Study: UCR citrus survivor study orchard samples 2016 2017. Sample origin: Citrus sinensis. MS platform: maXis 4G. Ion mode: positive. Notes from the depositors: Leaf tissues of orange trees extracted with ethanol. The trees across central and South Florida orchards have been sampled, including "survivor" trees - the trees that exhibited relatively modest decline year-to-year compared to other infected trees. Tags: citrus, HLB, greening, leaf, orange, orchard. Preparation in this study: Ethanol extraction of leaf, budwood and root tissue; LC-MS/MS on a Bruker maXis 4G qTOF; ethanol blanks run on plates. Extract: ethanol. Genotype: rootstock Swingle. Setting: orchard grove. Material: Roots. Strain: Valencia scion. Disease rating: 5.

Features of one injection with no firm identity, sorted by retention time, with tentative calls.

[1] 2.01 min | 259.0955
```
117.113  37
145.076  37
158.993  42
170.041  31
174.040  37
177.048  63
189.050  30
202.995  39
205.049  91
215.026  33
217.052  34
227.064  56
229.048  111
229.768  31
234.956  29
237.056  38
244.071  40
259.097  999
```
Best ion formula, uncertain: C15H15O4+.

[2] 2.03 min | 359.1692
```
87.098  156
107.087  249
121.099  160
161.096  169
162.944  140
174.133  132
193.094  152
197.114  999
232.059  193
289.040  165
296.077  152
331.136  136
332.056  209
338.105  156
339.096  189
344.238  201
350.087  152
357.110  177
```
Best ion formula, uncertain: C17H27O8+. This scan alone may not settle the call. Some main peaks are unassigned, so the spectrum may be mixed.

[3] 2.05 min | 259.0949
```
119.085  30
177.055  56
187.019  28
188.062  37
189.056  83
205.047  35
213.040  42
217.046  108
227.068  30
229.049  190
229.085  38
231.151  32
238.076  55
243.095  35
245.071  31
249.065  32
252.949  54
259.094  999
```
Best ion formula, uncertain: C15H15O4+.

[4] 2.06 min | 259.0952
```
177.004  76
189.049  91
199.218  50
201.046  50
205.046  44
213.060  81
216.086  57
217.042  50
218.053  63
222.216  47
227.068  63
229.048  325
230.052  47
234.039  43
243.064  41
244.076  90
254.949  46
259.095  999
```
Best ion formula, uncertain: C15H15O4+.

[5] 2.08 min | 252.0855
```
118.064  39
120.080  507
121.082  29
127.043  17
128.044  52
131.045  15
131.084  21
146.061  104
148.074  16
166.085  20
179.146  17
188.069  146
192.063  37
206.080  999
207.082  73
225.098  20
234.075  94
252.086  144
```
Likely n-carboxyacetyl-d-phenylalanine, O=C(O)CC(=O)NC(Cc1ccccc1)C(=O)O (C12H13NO5, [M+H]+). Class: Carboxylic acids and derivatives.
Possible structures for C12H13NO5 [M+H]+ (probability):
- n-carboxyacetyl-d-phenylalanine, O=C(O)CC(=O)NC(Cc1ccccc1)C(=O)O (73%)
- none of these (27%)
Peak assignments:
- 252.086 C12H14NO5+ precursor
- 234.075 C12H12NO4+ loss of H2O
- 206.080 C11H12NO3+ loss of CH2O2
- 188.069 C11H10NO2+ loss of CH2O2 + H2O
- 120.080 C8H10N+ phenylalanine immonium

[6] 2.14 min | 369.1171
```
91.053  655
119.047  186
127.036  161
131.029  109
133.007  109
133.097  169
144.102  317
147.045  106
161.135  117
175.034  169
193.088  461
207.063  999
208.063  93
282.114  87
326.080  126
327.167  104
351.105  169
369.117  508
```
Composition C17H21O9+; not identified further. Class: Organooxygen compounds. This scan alone may not settle the call.
Peak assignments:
- 369.117 C17H21O9+ precursor
- 351.105 C17H19O8+ loss of H2O
- 207.063 C11H11O4+
- 119.047 C8H7O+
- 91.053 C7H7+

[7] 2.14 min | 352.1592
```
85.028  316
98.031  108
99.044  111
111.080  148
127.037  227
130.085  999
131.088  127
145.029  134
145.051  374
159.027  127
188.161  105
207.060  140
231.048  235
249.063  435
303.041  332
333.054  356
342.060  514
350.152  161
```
Composition C14H26NO9+; not identified further. This scan alone may not settle the call.
Peak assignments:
- 188.161 C10H22NO2+
- 159.027 C6H7O5+
- 145.029 C9H5O2+
- 127.037 C6H7O3+
- 111.080 C7H11O+
- 99.044 C5H7O2+
- 85.028 C4H5O2+

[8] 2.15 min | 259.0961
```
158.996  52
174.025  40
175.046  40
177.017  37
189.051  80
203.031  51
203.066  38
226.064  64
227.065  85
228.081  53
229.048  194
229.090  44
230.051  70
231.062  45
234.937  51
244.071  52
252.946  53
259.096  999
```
Best ion formula, uncertain: C15H15O4+.

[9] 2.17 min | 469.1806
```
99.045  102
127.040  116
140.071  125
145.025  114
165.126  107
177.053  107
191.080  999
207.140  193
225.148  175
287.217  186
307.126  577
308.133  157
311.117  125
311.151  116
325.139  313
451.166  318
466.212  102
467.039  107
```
Ranked ion formulas (unconfirmed): C22H33N2O5S2+ (score 0.12, explains 89%). Precursor loses H2O to 451.166, C6H10O5 to 307.126. Low-mass fragments fit 140.071 C7H10NO2+, 99.045 C5H7O2+.

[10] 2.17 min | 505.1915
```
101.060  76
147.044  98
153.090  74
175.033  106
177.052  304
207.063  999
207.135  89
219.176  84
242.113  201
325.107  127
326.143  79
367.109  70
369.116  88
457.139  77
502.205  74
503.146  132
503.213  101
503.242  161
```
Likely formula C22H32O13 ([M+H]+, ion C22H33O13+). This scan alone may not settle the call.
Possible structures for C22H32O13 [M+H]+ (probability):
- COc1cc(C=CC(=O)OCC2OC(OCC(C)(O)C(O)CO)C(O)C(O)C2O)cc(OC)c1O (15%)
- COc1cc(C=CC(=O)OCC2OC(OCC(O)C(C)(O)CO)C(O)C(O)C2O)cc(OC)c1O (9%)
- none of these (76%)
Peak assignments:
- 369.116 C17H21O9+
- 325.107 C19H17O5+
- 207.135 C13H19O2+
- 207.063 C11H11O4+
- 177.052 C10H9O3+
- 153.090 C9H13O2+
- 147.044 C9H7O2+
- 101.060 C5H9O2+

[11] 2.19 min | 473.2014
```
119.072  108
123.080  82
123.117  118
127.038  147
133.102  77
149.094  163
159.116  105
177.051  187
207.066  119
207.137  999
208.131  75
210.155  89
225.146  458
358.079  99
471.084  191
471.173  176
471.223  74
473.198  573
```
Best ion formula, uncertain: C22H33O11+. This scan alone may not settle the call.
Peak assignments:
- 473.198 C22H33O11+ precursor
- 225.146 C13H21O3+
- 207.137 C13H19O2+
- 159.116 C12H15+
- 149.094 C10H13O+
- 133.102 C10H13+
- 127.038 C6H7O3+
- 123.117 C9H15+
- 123.080 C8H11O+

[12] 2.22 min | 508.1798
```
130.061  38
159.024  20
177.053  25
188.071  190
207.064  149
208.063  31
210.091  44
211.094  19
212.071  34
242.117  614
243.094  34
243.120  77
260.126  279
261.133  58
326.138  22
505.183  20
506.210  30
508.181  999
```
Likely formula C24H29NO11 ([M+H]+, ion C24H30NO11+). Class: Quinolines and derivatives.
Peak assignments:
- 508.181 C24H30NO11+ precursor
- 260.126 C15H18NO3+
- 242.117 C15H16NO2+
- 212.071 C13H10NO2+
- 210.091 C14H12NO+
- 207.064 C11H11O4+
- 188.071 C11H10NO2+
- 177.053 C10H9O3+

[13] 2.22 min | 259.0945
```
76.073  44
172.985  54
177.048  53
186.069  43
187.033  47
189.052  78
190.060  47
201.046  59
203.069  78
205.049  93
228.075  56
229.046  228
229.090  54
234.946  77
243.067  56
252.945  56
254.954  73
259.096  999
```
Best ion formula, uncertain: C15H15O4+. May be an in-source fragment.

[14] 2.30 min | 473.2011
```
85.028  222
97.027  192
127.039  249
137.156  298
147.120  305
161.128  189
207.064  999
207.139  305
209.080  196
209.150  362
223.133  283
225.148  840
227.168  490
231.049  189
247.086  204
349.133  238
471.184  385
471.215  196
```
Best ion formula, uncertain: C22H33O11+. This scan alone may not settle the call.
Peak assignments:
- 231.049 C9H11O7+
- 225.148 C13H21O3+
- 223.133 C13H19O3+
- 209.150 C13H21O2+
- 209.080 C11H13O4+
- 207.139 C13H19O2+
- 207.064 C11H11O4+
- 127.039 C6H7O3+
- 97.027 C5H5O2+
- 85.028 C4H5O2+

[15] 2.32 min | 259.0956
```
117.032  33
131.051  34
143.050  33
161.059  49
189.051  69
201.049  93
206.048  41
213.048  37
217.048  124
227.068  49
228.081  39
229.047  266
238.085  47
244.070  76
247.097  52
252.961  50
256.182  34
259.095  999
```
Composition C15H15O4+; not identified further. May be an in-source fragment.
